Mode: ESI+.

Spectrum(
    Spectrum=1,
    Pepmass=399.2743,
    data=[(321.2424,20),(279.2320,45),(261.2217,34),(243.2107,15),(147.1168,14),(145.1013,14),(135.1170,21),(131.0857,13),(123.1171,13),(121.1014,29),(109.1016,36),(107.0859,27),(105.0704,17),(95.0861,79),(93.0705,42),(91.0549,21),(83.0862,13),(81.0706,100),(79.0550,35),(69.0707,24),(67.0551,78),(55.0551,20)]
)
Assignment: Likely formula C22H38O6 ([M+H]+, ion C22H39O6+). Energy setting: 27.5.
Assigned peaks: 321.2424 = C20H33O3+ loss of C2H6O3; 279.2320 = C18H31O2+; 261.2217 = C18H29O+; 147.1168 = C11H15+; 145.1013 = C11H13+; 135.1170 = C10H15+; 131.0857 = C10H11+; 123.1171 = C9H15+; 121.1014 = C9H13+; 109.1016 = C8H13+; 107.0859 = C8H11+; 105.0704 = C8H9+; 95.0861 = C7H11+; 93.0705 = C7H9+; 91.0549 = C7H7+; 83.0862 = C6H11+; 81.0706 = C6H9+; 79.0550 = C6H7+; 69.0707 = C5H9+; 67.0551 = C5H7+; 55.0551 = C4H7+

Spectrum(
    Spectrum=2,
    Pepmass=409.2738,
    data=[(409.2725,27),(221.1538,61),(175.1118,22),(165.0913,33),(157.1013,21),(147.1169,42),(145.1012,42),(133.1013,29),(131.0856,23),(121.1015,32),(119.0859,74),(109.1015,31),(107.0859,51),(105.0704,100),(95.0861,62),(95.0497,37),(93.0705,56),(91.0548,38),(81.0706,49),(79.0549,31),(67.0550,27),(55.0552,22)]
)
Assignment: Likely formula C27H36O3 ([M+H]+, ion C27H37O3+). Energy setting: 27.5.
Assigned peaks: 409.2725 = C27H37O3+ (precursor); 221.1538 = C14H21O2+; 175.1118 = C12H15O+; 165.0913 = C10H13O2+; 157.1013 = C12H13+; 147.1169 = C11H15+; 145.1012 = C11H13+; 133.1013 = C10H13+; 131.0856 = C10H11+; 121.1015 = C9H13+; 119.0859 = C9H11+; 109.1015 = C8H13+; 107.0859 = C8H11+; 105.0704 = C8H9+; 95.0861 = C7H11+; 95.0497 = C6H7O+; 93.0705 = C7H9+; 91.0548 = C7H7+; 81.0706 = C6H9+; 79.0549 = C6H7+; 67.0550 = C5H7+; 55.0552 = C4H7+
Chance of each structure for C27H36O3 [M+H]+: Apo-10'-violaxanthal, CC(C=CC=O)=CC=CC=C(C)C=CC=C(C)C=CC12OC1(C)CC(O)CC2(C)C 23%; CC(C=CC=O)=CC=CC=C(C)C=CC=C(C)C1C=C2C(C)(C)CC(O)CC2(C)O1 (in silico) 5%; CC(=O)CCCC(C)(C)C(=O)C=CC(C)=CC=CC(C)=CC=CC=C(C)C=CC=O 3%; something else 69%

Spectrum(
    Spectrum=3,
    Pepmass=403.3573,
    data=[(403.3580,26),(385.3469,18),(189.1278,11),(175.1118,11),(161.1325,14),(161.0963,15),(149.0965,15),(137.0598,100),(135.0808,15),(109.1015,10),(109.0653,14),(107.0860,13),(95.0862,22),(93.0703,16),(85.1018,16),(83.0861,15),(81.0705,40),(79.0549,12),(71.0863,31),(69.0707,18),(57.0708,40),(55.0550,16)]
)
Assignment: Ion formula probably C27H47O2+. Energy setting: 27.5.
Assigned peaks: 403.3580 = C27H47O2+ (precursor); 385.3469 = C27H45O+ loss of H2O; 189.1278 = C13H17O+; 175.1118 = C12H15O+; 161.1325 = C12H17+; 161.0963 = C11H13O+; 149.0965 = C10H13O+; 137.0598 = C8H9O2+; 135.0808 = C9H11O+; 109.1015 = C8H13+; 109.0653 = C7H9O+; 107.0860 = C8H11+; 95.0862 = C7H11+; 93.0703 = C7H9+; 85.1018 = C6H13+; 83.0861 = C6H11+; 81.0705 = C6H9+; 79.0549 = C6H7+; 71.0863 = C5H11+; 69.0707 = C5H9+; 57.0708 = C4H9+; 55.0550 = C4H7+

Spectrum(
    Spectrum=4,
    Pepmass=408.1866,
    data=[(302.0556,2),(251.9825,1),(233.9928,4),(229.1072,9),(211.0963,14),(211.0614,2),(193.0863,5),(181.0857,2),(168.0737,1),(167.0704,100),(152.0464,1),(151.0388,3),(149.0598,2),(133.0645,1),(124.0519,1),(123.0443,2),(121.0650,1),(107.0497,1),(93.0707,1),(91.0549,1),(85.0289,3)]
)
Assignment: [M+NH4]+ of C17H26O10; a weak lead is COc1cc(CC(O)CO)cc(OC)c1OC1OC(CO)C(O)C(O)C1O or something close to it. Energy setting: 27.5.
Assigned peaks: 229.1072 = C11H17O5+; 211.0963 = C11H15O4+; 193.0863 = C11H13O3+; 167.0704 = C9H11O3+
Chance of each structure for C17H26O10 [M+NH4]+: COc1cc(CC(O)CO)cc(OC)c1OC1OC(CO)C(O)C(O)C1O 52%; Todatriol glucoside, COc1cc(CC(O)COC2OC(CO)C(O)C(O)C2O)cc(O)c1OC 10%; COc1cc(CC(O)COC2OC(CO)C(O)C(O)C2O)cc(OC)c1O 6%; something else 32%

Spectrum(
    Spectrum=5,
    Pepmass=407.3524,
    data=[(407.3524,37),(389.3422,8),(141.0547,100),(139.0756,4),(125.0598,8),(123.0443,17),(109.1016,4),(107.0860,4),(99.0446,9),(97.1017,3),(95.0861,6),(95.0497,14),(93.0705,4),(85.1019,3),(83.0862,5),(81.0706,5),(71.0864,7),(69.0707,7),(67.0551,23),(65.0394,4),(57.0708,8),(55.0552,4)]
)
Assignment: Likely formula C26H46O3 ([M+H]+, ion C26H47O3+). Energy setting: 27.5.
Assigned peaks: 407.3524 = C26H47O3+ (precursor); 389.3422 = C26H45O2+ loss of H2O; 141.0547 = C7H9O3+; 139.0756 = C8H11O2+; 125.0598 = C7H9O2+; 123.0443 = C7H7O2+; 107.0860 = C8H11+; 99.0446 = C5H7O2+; 95.0861 = C7H11+; 95.0497 = C6H7O+; 83.0862 = C6H11+; 81.0706 = C6H9+; 71.0864 = C5H11+; 69.0707 = C5H9+; 67.0551 = C5H7+; 57.0708 = C4H9+; 55.0552 = C4H7+
Chance of each structure for C26H46O3 [M+H]+: 2-heptadecyl-4-hydroxy-2,3,4,6,7,8-hexahydrochromen-5-one, CCCCCCCCCCCCCCCCCC1CC(O)C2=C(CCCC2=O)O1 11%; CC(C)CCCC(C)CCCC(C)CCCC1(C)CCC2=C(CCC(O)C2=O)O1 (in silico) 7%; 3-henicos-1-enyloxane-2,6-dione, CCCCCCCCCCCCCCCCCCCC=CC1CCC(=O)OC1=O 3%; something else 79%

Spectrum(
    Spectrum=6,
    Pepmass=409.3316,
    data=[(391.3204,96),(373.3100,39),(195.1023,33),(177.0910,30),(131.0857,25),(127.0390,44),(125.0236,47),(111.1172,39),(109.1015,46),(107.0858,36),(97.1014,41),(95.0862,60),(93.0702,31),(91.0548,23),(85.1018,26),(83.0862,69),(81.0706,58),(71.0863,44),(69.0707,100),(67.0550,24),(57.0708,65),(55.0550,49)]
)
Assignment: Mass differences fit 2 H2O to 373.3100. Fragments with one fitting formula: 131.0857 C10H11+, 127.0390 C6H7O3+, 125.0236 C6H5O3+, 111.1172 C8H15+, 109.1015 C8H13+, 107.0858 C8H11+, 97.1014 C7H13+, 95.0862 C7H11+, 93.0702 C7H9+, 91.0548 C7H7+, 85.1018 C6H13+, 83.0862 C6H11+, 81.0706 C6H9+, 71.0863 C5H11+, 67.0550 C5H7+. Commonly read as 91.0548 (benzyl or tropylium), though other structures fit. No formula scored well. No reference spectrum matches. Energy setting: 27.5.

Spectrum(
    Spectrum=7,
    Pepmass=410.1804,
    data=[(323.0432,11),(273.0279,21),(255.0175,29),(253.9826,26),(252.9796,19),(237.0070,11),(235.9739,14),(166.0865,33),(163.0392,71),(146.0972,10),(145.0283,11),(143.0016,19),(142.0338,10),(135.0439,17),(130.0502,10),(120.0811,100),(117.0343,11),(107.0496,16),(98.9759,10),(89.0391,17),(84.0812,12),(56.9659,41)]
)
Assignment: Ion formula probably C20H28NO8+. Energy setting: 27.5.
Assigned peaks: 166.0865 = C9H12NO2+; 163.0392 = C9H7O3+; 146.0972 = C10H12N+; 145.0283 = C9H5O2+; 135.0439 = C8H7O2+; 130.0502 = C5H8NO3+; 120.0811 = C8H10N+; 117.0343 = C8H5O+; 107.0496 = C7H7O+; 89.0391 = C7H5+; 84.0812 = C5H10N+

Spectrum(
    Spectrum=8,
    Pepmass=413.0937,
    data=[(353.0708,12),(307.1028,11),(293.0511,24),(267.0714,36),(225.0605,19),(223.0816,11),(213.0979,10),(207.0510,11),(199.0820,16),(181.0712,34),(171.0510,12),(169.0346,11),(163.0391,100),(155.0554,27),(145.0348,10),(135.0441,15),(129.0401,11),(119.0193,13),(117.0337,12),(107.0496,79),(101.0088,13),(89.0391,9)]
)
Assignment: Fragments with one fitting formula: 107.0496 C7H7O+, 89.0391 C7H5+. No formula scored well. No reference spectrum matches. Energy setting: 27.5.

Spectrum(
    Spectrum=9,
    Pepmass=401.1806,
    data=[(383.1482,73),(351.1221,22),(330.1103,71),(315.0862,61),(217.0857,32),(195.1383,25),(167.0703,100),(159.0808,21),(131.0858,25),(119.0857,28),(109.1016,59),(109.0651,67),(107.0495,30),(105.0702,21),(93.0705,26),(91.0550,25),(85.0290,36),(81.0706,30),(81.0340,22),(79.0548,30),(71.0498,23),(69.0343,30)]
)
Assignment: Ion formula probably C19H29O9+. Energy setting: 27.5.
Assigned peaks: 217.0857 = C13H13O3+; 195.1383 = C12H19O2+; 167.0703 = C9H11O3+; 159.0808 = C11H11O+; 131.0858 = C10H11+; 119.0857 = C9H11+; 109.1016 = C8H13+; 109.0651 = C7H9O+; 107.0495 = C7H7O+; 105.0702 = C8H9+; 93.0705 = C7H9+; 91.0550 = C7H7+; 85.0290 = C4H5O2+; 81.0706 = C6H9+; 81.0340 = C5H5O+; 79.0548 = C6H7+; 71.0498 = C4H7O+; 69.0343 = C4H5O+

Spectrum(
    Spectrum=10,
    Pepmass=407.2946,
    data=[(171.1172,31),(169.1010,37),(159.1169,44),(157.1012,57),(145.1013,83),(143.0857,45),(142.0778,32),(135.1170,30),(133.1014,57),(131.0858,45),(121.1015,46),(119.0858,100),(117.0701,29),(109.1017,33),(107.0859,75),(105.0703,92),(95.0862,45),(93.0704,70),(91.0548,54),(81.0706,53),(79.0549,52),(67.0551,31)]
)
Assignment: Ion formula probably C28H39O2+. Energy setting: 27.5.
Assigned peaks: 171.1172 = C13H15+; 169.1010 = C13H13+; 159.1169 = C12H15+; 157.1012 = C12H13+; 145.1013 = C11H13+; 143.0857 = C11H11+; 142.0778 = C11H10+•; 135.1170 = C10H15+; 133.1014 = C10H13+; 131.0858 = C10H11+; 121.1015 = C9H13+; 119.0858 = C9H11+; 117.0701 = C9H9+; 109.1017 = C8H13+; 107.0859 = C8H11+; 105.0703 = C8H9+; 95.0862 = C7H11+; 93.0704 = C7H9+; 91.0548 = C7H7+; 81.0706 = C6H9+; 79.0549 = C6H7+; 67.0551 = C5H7+

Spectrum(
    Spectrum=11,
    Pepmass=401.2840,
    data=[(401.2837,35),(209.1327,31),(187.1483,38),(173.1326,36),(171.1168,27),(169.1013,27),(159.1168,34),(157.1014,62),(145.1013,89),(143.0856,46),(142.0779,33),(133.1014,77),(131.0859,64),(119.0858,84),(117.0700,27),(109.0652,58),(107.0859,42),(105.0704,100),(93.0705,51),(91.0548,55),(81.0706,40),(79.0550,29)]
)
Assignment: Formula candidates: C29H37O+, score 0.89. If C29H37O+: fragments: 209.1327 C16H17+, 187.1483 C14H19+, 173.1326 C13H17+, 171.1168 C13H15+, 169.1013 C13H13+, 159.1168 C12H15+, 157.1014 C12H13+, 145.1013 C11H13+, 143.0856 C11H11+, 133.1014 C10H13+, 131.0859 C10H11+, 119.0858 C9H11+, 117.0700 C9H9+, 109.0652 C7H9O+, 107.0859 C8H11+, 105.0704 C8H9+, 93.0705 C7H9+, 91.0548 C7H7+, 81.0706 C6H9+, 79.0550 C6H7+. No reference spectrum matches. Energy setting: 27.5.

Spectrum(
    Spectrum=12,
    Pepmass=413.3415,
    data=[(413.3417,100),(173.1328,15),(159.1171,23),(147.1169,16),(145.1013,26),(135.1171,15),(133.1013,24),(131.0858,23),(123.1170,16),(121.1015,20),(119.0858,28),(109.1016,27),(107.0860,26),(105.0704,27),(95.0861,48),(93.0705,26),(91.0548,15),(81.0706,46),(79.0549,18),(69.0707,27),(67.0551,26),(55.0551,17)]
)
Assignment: Ion formula probably C28H45O2+. Energy setting: 27.5.
Assigned peaks: 413.3417 = C28H45O2+ (precursor); 173.1328 = C13H17+; 159.1171 = C12H15+; 147.1169 = C11H15+; 145.1013 = C11H13+; 135.1171 = C10H15+; 133.1013 = C10H13+; 131.0858 = C10H11+; 123.1170 = C9H15+; 121.1015 = C9H13+; 119.0858 = C9H11+; 109.1016 = C8H13+; 107.0860 = C8H11+; 105.0704 = C8H9+; 95.0861 = C7H11+; 93.0705 = C7H9+; 91.0548 = C7H7+; 81.0706 = C6H9+; 79.0549 = C6H7+; 69.0707 = C5H9+; 67.0551 = C5H7+; 55.0551 = C4H7+

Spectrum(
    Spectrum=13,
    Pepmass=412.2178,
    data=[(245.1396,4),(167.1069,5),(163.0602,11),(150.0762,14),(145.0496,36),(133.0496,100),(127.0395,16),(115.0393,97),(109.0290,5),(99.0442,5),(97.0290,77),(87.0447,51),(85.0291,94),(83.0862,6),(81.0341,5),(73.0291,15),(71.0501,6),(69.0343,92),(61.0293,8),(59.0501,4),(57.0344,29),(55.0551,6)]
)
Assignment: [M+NH4]+ of C17H30O10; a weak lead is CC(C)=CCCOC1OC(COC2OCC(O)(CO)C2O)C(O)C(O)C1O or something close to it. Likely class: Fatty Acyls. Energy setting: 27.5.
Assigned peaks: 245.1396 = C12H21O5+; 167.1069 = C10H15O2+; 163.0602 = C6H11O5+; 150.0762 = C5H12NO4+; 145.0496 = C6H9O4+; 133.0496 = C5H9O4+; 127.0395 = C6H7O3+; 115.0393 = C5H7O3+; 109.0290 = C6H5O2+; 99.0442 = C5H7O2+; 97.0290 = C5H5O2+; 87.0447 = C4H7O2+; 85.0291 = C4H5O2+; 83.0862 = C6H11+; 81.0341 = C5H5O+; 73.0291 = C3H5O2+; 71.0501 = C4H7O+; 69.0343 = C4H5O+; 61.0293 = C2H5O2+; 59.0501 = C3H7O+; 57.0344 = C3H5O+; 55.0551 = C4H7+

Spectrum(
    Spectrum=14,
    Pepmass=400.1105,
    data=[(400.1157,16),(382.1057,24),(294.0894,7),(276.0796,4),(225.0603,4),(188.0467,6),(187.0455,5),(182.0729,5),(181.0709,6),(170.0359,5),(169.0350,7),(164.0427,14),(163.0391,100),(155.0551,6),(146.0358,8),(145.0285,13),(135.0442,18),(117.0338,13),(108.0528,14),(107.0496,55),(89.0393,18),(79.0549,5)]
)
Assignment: Fragments with one fitting formula: 107.0496 C7H7O+, 89.0393 C7H5+. No formula scored well. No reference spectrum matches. Energy setting: 27.5.

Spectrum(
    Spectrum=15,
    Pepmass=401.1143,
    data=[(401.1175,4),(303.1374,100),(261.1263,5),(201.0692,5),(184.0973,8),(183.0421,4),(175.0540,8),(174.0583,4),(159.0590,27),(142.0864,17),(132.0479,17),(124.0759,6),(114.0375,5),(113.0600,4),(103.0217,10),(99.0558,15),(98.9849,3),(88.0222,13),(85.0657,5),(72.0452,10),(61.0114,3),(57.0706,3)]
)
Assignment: [M+H]+ of C13H25N2O8PS; best candidate, uncertain: S-acetylphosphopantotheine, CC(=O)SCCNC(=O)CCNC(=O)C(O)C(C)(C)COP(=O)(O)O. Likely class: Carboxylic acids and derivatives. Energy setting: 27.5.
Assigned peaks: 401.1175 = C13H26N2O8PS+ (precursor); 303.1374 = C13H23N2O4S+ loss of H3PO4; 201.0692 = C8H13N2O2S+; 184.0973 = C9H14NO3+; 175.0540 = C6H11N2O2S+; 159.0590 = C6H11N2OS+; 142.0864 = C7H12NO2+; 132.0479 = C5H10NOS+; 124.0759 = C7H10NO+; 114.0375 = C5H8NS+; 113.0600 = C6H9O2+; 103.0217 = C4H7OS+; 99.0558 = C4H7N2O+; 88.0222 = C3H6NS+; 85.0657 = C5H9O+; 72.0452 = C3H6NO+
Chance of each structure for C13H25N2O8PS [M+H]+: S-acetylphosphopantotheine, CC(=O)SCCNC(=O)CCNC(=O)C(O)C(C)(C)COP(=O)(O)O 69%; something else 31%

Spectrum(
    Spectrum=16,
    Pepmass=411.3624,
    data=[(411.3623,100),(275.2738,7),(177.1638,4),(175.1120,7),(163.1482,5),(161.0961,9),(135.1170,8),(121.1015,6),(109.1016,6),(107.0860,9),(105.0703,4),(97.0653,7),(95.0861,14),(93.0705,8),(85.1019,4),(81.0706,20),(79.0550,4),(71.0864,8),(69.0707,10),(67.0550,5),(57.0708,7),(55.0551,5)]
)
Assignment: Likely formula C29H46O ([M+H]+, ion C29H47O+). Likely class: Steroids and steroid derivatives. Energy setting: 27.5.
Assigned peaks: 411.3623 = C29H47O+ (precursor); 275.2738 = C20H35+; 177.1638 = C13H21+; 175.1120 = C12H15O+; 163.1482 = C12H19+; 161.0961 = C11H13O+; 135.1170 = C10H15+; 121.1015 = C9H13+; 109.1016 = C8H13+; 107.0860 = C8H11+; 105.0703 = C8H9+; 97.0653 = C6H9O+; 95.0861 = C7H11+; 93.0705 = C7H9+; 85.1019 = C6H13+; 81.0706 = C6H9+; 79.0550 = C6H7+; 71.0864 = C5H11+; 69.0707 = C5H9+; 67.0550 = C5H7+; 57.0708 = C4H9+; 55.0551 = C4H7+
Chance of each structure for C29H46O [M+H]+: Stigmasta-4,6-dien-3-one, CCC(CCC(C)C1CCC2C3C=CC4=CC(=O)CCC4(C)C3CCC12C)C(C)C 28%; Stigmasta-3,5-dien-7-one, CCC(CCC(C)C1CCC2C3C(=O)C=C4C=CCCC4(C)C3CCC12C)C(C)C 8%; 2,4-Methylene cholesterol, C=C1CC2(C)C(=CCC3C2CCC2(C)C(C(C)CCCC(C)C)CCC32)C(=C)C1O 3%; something else 61%

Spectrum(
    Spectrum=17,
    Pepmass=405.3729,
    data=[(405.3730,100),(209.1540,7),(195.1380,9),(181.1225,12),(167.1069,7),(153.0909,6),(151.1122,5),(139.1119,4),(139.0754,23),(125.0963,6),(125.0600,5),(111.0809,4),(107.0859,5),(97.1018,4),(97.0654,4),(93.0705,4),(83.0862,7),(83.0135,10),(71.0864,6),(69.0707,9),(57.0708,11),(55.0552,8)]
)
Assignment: Fragments with one fitting formula: 151.1122 C10H15O+, 139.1119 C9H15O+, 125.0963 C8H13O+, 125.0600 C7H9O2+, 111.0809 C7H11O+, 107.0859 C8H11+, 97.1018 C7H13+, 97.0654 C6H9O+, 93.0705 C7H9+, 83.0862 C6H11+, 83.0135 C4H3O2+. No formula scored well. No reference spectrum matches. Energy setting: 27.5.

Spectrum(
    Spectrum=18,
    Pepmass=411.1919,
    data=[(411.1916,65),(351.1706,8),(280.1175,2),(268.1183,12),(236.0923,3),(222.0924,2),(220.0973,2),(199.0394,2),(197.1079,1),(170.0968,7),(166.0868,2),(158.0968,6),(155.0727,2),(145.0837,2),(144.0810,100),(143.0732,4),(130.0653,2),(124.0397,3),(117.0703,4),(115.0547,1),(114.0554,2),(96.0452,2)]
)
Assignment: Likely formula C23H26N2O5 ([M+H]+, ion C23H27N2O5+). Energy setting: 27.5.
Assigned peaks: 411.1916 = C23H27N2O5+ (precursor); 351.1706 = C21H23N2O3+ loss of C2H4O2; 268.1183 = C13H18NO5+; 170.0968 = C12H12N+; 158.0968 = C11H12N+; 144.0810 = C10H10N+; 117.0703 = C9H9+

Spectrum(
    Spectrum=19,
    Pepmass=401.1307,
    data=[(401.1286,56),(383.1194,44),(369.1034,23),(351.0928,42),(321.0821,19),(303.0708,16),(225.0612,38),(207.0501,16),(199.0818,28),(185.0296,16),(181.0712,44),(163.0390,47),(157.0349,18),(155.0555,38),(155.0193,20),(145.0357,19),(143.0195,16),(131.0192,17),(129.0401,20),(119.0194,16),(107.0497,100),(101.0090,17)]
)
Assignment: Formula candidates: C15H21N4O9+, score 0.69. Top candidate: [M+H]+ of C15H20N4O9. If C15H21N4O9+: fragments: 383.1194 C15H19N4O8+, 369.1034 C14H17N4O8+, 303.0708 C12H15O9+, 225.0612 C7H13O8+, 207.0501 C7H11O7+, 199.0818 C6H15O7+, 185.0296 C4H9O8+, 181.0712 C6H13O6+, 163.0390 C9H7O3+, 157.0349 C3H9O7+, 155.0555 C4H11O6+, 155.0193 C3H7O7+, 107.0497 C7H7O+. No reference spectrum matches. Energy setting: 27.5.

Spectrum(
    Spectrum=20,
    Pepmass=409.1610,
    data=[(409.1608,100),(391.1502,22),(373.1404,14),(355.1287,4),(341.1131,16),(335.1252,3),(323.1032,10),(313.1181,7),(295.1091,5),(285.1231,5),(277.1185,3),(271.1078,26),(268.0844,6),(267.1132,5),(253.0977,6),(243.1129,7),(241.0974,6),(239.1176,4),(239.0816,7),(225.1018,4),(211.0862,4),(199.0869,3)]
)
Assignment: Ion formula probably C19H25N2O8+. Energy setting: 27.5.
Assigned peaks: 409.1608 = C19H25N2O8+ (precursor); 391.1502 = C19H23N2O7+ loss of H2O; 373.1404 = C19H21N2O6+ loss of 2 H2O; 355.1287 = C19H19N2O5+ loss of 3 H2O; 341.1131 = C18H17N2O5+ loss of CH8O3; 335.1252 = C16H19N2O6+ loss of C3H6O2; 323.1032 = C18H15N2O4+ loss of CH10O4; 313.1181 = C17H17N2O4+ loss of C2H8O4; 295.1091 = C17H15N2O3+; 285.1231 = C16H17N2O3+; 277.1185 = C14H17N2O4+; 271.1078 = C15H15N2O3+; 267.1132 = C16H15N2O2+; 243.1129 = C14H15N2O2+; 241.0974 = C14H13N2O2+; 239.1176 = C15H15N2O+; 225.1018 = C14H13N2O+; 211.0862 = C13H11N2O+; 199.0869 = C12H11N2O+

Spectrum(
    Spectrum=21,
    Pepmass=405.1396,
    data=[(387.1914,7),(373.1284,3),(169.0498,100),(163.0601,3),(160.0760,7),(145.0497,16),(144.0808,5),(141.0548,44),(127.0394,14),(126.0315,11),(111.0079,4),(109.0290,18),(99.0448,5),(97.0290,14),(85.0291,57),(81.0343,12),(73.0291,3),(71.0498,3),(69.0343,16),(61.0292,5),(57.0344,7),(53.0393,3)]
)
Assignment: Likely formula C17H24O11 ([M+H]+, ion C17H25O11+). Energy setting: 27.5.
Assigned peaks: 169.0498 = C8H9O4+; 145.0497 = C6H9O4+; 141.0548 = C7H9O3+; 127.0394 = C6H7O3+; 126.0315 = C6H6O3+•; 111.0079 = C5H3O3+; 109.0290 = C6H5O2+; 99.0448 = C5H7O2+; 97.0290 = C5H5O2+; 85.0291 = C4H5O2+; 81.0343 = C5H5O+; 69.0343 = C4H5O+; 61.0292 = C2H5O2+; 57.0344 = C3H5O+

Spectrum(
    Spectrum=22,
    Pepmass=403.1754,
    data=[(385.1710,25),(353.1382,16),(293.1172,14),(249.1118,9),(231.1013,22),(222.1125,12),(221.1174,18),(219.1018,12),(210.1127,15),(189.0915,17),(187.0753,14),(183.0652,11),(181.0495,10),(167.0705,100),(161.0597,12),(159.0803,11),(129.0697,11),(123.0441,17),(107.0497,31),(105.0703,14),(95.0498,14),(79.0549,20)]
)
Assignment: Likely formula C22H26O7 ([M+H]+, ion C22H27O7+). Energy setting: 27.5.
Assigned peaks: 353.1382 = C21H21O5+ loss of CH6O2; 293.1172 = C19H17O3+; 249.1118 = C14H17O4+; 231.1013 = C14H15O3+; 221.1174 = C13H17O3+; 219.1018 = C13H15O3+; 189.0915 = C12H13O2+; 187.0753 = C12H11O2+; 183.0652 = C9H11O4+; 181.0495 = C9H9O4+; 167.0705 = C9H11O3+; 161.0597 = C10H9O2+; 159.0803 = C11H11O+; 129.0697 = C10H9+; 123.0441 = C7H7O2+; 107.0497 = C7H7O+; 105.0703 = C8H9+; 95.0498 = C6H7O+; 79.0549 = C6H7+

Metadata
Source given for the study: Nyssa sinensis
Instrument: Q Exactive
Data set: Reference metabolome of Nyssa sinensis, several tissues, redundant spectra removed
